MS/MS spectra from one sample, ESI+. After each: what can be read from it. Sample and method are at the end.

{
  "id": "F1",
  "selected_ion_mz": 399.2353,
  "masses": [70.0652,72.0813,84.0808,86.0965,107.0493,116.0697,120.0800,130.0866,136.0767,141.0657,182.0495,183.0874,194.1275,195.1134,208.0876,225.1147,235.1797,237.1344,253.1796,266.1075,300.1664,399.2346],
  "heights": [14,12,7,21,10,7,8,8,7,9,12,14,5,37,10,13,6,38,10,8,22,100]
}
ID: Small ions: 141.0657 C6H9N2O2+, 130.0866 C6H12NO2+, 120.0800 C8H10N+, 116.0697 C5H10NO2+, 107.0493 C7H7O+, 86.0965 C5H12N+, 84.0808 C5H10N+, 72.0813 C4H10N+, 70.0652 C4H8N+. Possible markers: 120.0800 (phenylalanine immonium), 86.0965 (leucine or isoleucine immonium), 84.0808 (lysine or pipecolate immonium). No formula scored well. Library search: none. RT = 6.0 min

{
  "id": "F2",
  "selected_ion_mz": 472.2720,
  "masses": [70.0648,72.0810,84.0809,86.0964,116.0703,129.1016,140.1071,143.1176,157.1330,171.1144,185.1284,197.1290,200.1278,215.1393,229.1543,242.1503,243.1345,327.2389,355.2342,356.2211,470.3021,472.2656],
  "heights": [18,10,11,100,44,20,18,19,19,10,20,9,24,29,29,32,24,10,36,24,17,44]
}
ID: Small ions: 143.1176 C7H15N2O+, 140.1071 C8H14NO+, 116.0703 C5H10NO2+, 86.0964 C5H12N+, 84.0809 C5H10N+, 72.0810 C4H10N+, 70.0648 C4H8N+. Possible markers: 86.0964 (leucine or isoleucine immonium), 70.0648 (proline immonium). No formula scored well. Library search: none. RT = 6.0 min

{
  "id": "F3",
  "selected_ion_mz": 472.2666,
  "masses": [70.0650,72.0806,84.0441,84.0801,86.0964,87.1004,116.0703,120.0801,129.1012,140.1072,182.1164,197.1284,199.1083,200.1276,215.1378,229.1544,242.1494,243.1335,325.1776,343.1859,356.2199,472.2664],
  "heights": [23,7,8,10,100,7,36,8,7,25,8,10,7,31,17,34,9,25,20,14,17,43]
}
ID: Small ions: 140.1072 C8H14NO+, 120.0801 C8H10N+, 116.0703 C5H10NO2+, 86.0964 C5H12N+, 84.0801 C5H10N+, 84.0441 C4H6NO+, 72.0806 C4H10N+, 70.0650 C4H8N+. Possible markers: 86.0964 (leucine or isoleucine immonium), 70.0650 (proline immonium). No formula scored well. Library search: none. RT = 6.2 min

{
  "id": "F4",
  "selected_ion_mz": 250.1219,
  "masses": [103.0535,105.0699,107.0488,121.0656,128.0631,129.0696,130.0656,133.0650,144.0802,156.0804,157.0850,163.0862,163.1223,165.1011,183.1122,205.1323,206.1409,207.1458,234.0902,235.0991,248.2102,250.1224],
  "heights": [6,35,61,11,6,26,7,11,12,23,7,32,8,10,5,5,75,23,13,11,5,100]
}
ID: Ion formula C17H16NO+; adduct and structure open. This ion alone may not settle the call. RT = 6.2 min.
Annotated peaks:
250.1224 = C17H16NO+ (precursor)
235.0991 = C16H13NO+•
234.0902 = C16H12NO+ loss of CH4
156.0804 = C11H10N+ loss of C6H6O
144.0802 = C10H10N+
133.0650 = C9H9O+
130.0656 = C9H8N+
129.0696 = C10H9+
121.0656 = C8H9O+
107.0488 = C7H7O+
105.0699 = C8H9+
103.0535 = C8H7+

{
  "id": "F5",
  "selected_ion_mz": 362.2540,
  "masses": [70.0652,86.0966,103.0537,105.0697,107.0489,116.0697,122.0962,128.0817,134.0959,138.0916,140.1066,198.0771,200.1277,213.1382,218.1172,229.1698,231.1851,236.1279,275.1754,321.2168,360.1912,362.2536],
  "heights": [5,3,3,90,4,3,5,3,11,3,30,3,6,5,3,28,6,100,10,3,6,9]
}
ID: Small ions: 134.0959 C9H12N+, 122.0962 C8H12N+, 105.0697 C8H9+. No formula scored well. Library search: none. RT = 6.3 min

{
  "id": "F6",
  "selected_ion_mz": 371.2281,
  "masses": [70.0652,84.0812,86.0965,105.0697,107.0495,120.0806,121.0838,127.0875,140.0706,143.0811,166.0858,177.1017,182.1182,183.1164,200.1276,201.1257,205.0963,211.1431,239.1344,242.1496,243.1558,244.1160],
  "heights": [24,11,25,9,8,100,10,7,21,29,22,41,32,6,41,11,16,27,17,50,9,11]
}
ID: Small ions: 143.0811 C6H11N2O2+, 140.0706 C7H10NO2+, 120.0806 C8H10N+, 107.0495 C7H7O+, 105.0697 C8H9+, 86.0965 C5H12N+, 84.0812 C5H10N+, 70.0652 C4H8N+. Possible markers: 120.0806 (phenylalanine immonium), 86.0965 (leucine or isoleucine immonium), 70.0652 (proline immonium). Formula candidates: C17H31N4O5+ 0.36. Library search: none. RT = 6.4 min

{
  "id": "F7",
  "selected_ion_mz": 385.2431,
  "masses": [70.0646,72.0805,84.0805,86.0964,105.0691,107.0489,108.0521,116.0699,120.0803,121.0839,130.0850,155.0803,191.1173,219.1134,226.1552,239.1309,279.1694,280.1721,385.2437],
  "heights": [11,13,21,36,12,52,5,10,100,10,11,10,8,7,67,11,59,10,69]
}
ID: Small ions: 120.0803 C8H10N+, 116.0699 C5H10NO2+, 107.0489 C7H7O+, 105.0691 C8H9+, 86.0964 C5H12N+, 84.0805 C5H10N+, 72.0805 C4H10N+, 70.0646 C4H8N+. Possible markers: 120.0803 (phenylalanine immonium), 86.0964 (leucine or isoleucine immonium), 84.0805 (lysine or pipecolate immonium). Formula candidates: C18H33N4O5+ 0.20. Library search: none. RT = 6.5 min

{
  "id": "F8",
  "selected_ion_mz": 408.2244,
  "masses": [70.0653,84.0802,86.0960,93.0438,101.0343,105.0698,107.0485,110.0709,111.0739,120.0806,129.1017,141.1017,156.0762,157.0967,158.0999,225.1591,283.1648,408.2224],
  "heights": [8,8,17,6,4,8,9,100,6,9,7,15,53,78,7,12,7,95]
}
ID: Small ions: 156.0762 C6H10N3O2+, 120.0806 C8H10N+, 110.0709 C5H8N3+, 105.0698 C8H9+, 86.0960 C5H12N+, 84.0802 C5H10N+, 70.0653 C4H8N+. Possible markers: 110.0709 (histidine immonium), 86.0960 (leucine or isoleucine immonium). No formula scored well. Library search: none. RT = 6.5 min

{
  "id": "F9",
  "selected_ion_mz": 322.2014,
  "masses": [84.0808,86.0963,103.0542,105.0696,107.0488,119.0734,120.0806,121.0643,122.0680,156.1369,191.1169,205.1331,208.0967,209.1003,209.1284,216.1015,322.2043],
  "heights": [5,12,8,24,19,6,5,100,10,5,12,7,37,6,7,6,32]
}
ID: Formula candidates: C18H28NO4+ 0.69. Assuming C18H28NO4+: fragment formulas: 208.0967 C11H14NO3+, 121.0643 C8H9O+, 120.0806 C8H10N+, 107.0488 C7H7O+, 105.0696 C8H9+, 103.0542 C8H7+, 86.0963 C5H12N+, 84.0808 C5H10N+. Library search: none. RT = 6.7 min

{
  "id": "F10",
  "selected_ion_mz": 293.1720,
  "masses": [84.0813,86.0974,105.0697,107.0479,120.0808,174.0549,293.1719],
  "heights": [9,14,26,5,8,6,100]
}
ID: Small ions: 120.0808 C8H10N+, 84.0813 C5H10N+. Possible markers: 120.0808 (phenylalanine immonium), 84.0813 (lysine or pipecolate immonium). No formula scored well. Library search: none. RT = 6.8 min

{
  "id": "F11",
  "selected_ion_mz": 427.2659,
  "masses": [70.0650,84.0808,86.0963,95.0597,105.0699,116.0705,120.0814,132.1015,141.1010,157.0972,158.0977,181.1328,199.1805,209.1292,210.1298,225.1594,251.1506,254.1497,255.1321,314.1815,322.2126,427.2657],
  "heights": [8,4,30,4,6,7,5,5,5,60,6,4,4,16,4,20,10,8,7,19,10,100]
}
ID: Small ions: 157.0972 C7H13N2O2+, 132.1015 C6H14NO2+, 116.0705 C5H10NO2+, 105.0699 C8H9+, 95.0597 C5H7N2+, 86.0963 C5H12N+, 84.0808 C5H10N+, 70.0650 C4H8N+. Possible markers: 86.0963 (leucine or isoleucine immonium). No formula scored well. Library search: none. RT = 6.8 min

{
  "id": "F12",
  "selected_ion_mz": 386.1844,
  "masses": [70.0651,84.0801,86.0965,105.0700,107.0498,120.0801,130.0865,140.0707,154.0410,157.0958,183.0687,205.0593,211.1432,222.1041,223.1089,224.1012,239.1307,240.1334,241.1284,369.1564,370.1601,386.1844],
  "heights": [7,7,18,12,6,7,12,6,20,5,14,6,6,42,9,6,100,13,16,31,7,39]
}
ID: Small ions: 140.0707 C7H10NO2+, 130.0865 C6H12NO2+, 120.0801 C8H10N+, 105.0700 C8H9+, 86.0965 C5H12N+, 84.0801 C5H10N+, 70.0651 C4H8N+. Possible markers: 86.0965 (leucine or isoleucine immonium). No formula scored well. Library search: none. RT = 6.9 min

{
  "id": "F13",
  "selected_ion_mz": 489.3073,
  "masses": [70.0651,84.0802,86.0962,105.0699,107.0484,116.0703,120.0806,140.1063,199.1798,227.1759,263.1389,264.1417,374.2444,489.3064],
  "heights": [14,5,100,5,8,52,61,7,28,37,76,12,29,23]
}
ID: Small ions: 120.0806 C8H10N+, 116.0703 C5H10NO2+, 105.0699 C8H9+, 86.0962 C5H12N+, 84.0802 C5H10N+, 70.0651 C4H8N+. Possible markers: 120.0806 (phenylalanine immonium), 86.0962 (leucine or isoleucine immonium). No formula scored well. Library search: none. RT = 7.0 min

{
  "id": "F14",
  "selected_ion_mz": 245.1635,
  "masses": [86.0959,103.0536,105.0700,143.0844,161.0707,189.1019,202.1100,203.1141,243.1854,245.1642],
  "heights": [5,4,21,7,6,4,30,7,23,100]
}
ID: Precursor loses C4H8 to 189.1019. Small ions: 105.0700 C8H9+, 103.0536 C8H7+, 86.0959 C5H12N+. Possible markers: 86.0959 (leucine or isoleucine immonium). No formula scored well. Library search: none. RT = 7.2 min

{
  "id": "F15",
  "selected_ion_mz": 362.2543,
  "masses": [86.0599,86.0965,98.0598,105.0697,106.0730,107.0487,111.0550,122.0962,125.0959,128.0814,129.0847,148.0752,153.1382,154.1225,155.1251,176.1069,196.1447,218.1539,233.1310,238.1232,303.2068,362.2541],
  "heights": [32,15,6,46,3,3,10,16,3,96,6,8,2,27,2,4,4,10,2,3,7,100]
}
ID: Small ions: 154.1225 C9H16NO+, 128.0814 C5H10N3O+, 122.0962 C8H12N+, 111.0550 C5H7N2O+, 105.0697 C8H9+, 98.0598 C5H8NO+, 86.0965 C5H12N+, 86.0599 C4H8NO+. Possible markers: 86.0965 (leucine or isoleucine immonium). Formula candidates: C19H32N5O2+ 0.23. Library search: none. RT = 7.2 min

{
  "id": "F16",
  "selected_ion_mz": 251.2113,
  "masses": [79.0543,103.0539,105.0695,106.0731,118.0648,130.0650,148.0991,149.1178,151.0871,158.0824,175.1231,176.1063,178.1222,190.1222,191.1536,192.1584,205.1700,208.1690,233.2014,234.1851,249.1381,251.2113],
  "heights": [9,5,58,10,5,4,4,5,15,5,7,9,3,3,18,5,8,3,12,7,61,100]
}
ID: Best ion formula, uncertain: C15H27N2O+. RT = 7.3 min.
Annotated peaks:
251.2113 = C15H27N2O+ (precursor)
234.1851 = C15H24NO+ loss of NH3
233.2014 = C15H25N2+ loss of H2O
208.1690 = C13H22NO+ loss of C2H5N
205.1700 = C13H21N2+ loss of C2H6O
191.1536 = C12H19N2+ loss of C3H8O
178.1222 = C11H16NO+ loss of C4H11N
151.0871 = C8H11N2O+
130.0650 = C9H8N+
118.0648 = C8H8N+
105.0695 = C8H9+
103.0539 = C8H7+
79.0543 = C6H7+

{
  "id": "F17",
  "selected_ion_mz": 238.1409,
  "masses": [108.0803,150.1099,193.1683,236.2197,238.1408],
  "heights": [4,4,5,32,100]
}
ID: Ion formula C11H21NNaO3+; adduct and structure open. This ion alone may not settle the call. RT = 7.4 min

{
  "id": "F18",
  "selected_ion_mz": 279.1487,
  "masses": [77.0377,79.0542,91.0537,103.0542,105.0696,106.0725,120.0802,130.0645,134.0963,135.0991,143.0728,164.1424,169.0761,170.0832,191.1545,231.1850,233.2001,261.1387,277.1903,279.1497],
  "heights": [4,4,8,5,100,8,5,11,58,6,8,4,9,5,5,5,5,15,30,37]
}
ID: Likely 1-(1H-indol-3-yl)-2-(2-phenylethylamino)ethanone, O=C(CNCCc1ccccc1)c1c[nH]c2ccccc12 (C18H18N2O, [M+H]+). RT = 7.5 min.
Structure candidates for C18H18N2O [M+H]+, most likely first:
0.72 1-(1H-indol-3-yl)-2-(2-phenylethylamino)ethanone, O=C(CNCCc1ccccc1)c1c[nH]c2ccccc12
0.28 other
Annotated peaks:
279.1497 = C18H19N2O+ (precursor)
261.1387 = C18H17N2+ loss of H2O
169.0761 = C11H9N2+
134.0963 = C9H12N+ (piece *CNCCc1ccccc1)
130.0645 = C9H8N+ indolylmethyl (quinolinium)
120.0802 = C8H10N+
105.0696 = C8H9+ (piece *CCc1ccccc1)
103.0542 = C8H7+
91.0537 = C7H7+ benzyl/tropylium
79.0542 = C6H7+ (piece *c1ccccc1)

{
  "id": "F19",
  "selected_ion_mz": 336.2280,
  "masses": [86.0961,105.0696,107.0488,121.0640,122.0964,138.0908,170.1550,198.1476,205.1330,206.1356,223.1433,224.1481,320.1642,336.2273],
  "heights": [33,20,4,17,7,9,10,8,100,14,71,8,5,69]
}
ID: Formula candidates: C18H30N3O3+ 0.85. Top candidate: [M+H]+ of C18H29N3O3. Assuming C18H30N3O3+: fragments: 223.1433 C12H19N2O2+, 205.1330 C12H17N2O+, 198.1476 C11H20NO2+, 138.0908 C8H12NO+, 122.0964 C8H12N+, 121.0640 C8H9O+, 107.0488 C7H7O+, 105.0696 C8H9+, 86.0961 C5H12N+. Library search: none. RT = 7.5 min

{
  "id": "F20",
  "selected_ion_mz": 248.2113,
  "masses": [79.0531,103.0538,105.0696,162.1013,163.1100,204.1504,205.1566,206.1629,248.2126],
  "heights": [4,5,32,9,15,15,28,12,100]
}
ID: Small ions: 105.0696 C8H9+, 103.0538 C8H7+. Formula candidates: C15H26N3+ 0.48. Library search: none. RT = 7.6 min

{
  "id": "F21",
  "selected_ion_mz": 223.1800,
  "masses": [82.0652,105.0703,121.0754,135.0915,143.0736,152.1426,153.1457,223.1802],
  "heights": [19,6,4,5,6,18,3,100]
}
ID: Likely formula C13H22N2O ([M+H]+, ion C13H23N2O+). RT = 7.7 min.
Annotated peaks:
223.1802 = C13H23N2O+ (precursor)
152.1426 = C10H18N+ loss of C3H5NO
135.0915 = C8H11N2+ loss of C5H12O
121.0754 = C7H9N2+
105.0703 = C8H9+
82.0652 = C5H8N+

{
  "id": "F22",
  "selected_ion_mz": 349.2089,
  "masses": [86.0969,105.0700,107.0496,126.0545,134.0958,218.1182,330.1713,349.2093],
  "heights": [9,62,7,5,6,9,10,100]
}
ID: Likely formula C17H30N2O4 ([M+Na]+, ion C17H30N2NaO4+). This ion alone may not settle the call. RT = 8.2 min.
Annotated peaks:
349.2093 = C17H30N2NaO4+ (precursor)
134.0958 = C9H12N+
126.0545 = C6H8NO2+
107.0496 = C7H7O+
105.0700 = C8H9+
86.0969 = C5H12N+

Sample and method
Source: Pseudoalteromonas
MS platform: impact II
Study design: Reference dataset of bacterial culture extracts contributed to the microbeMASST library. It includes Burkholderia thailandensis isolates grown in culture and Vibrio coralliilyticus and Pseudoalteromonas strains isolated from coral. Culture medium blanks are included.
Material: bacterial culture from coral isolate
Extract: fresh (wet) material
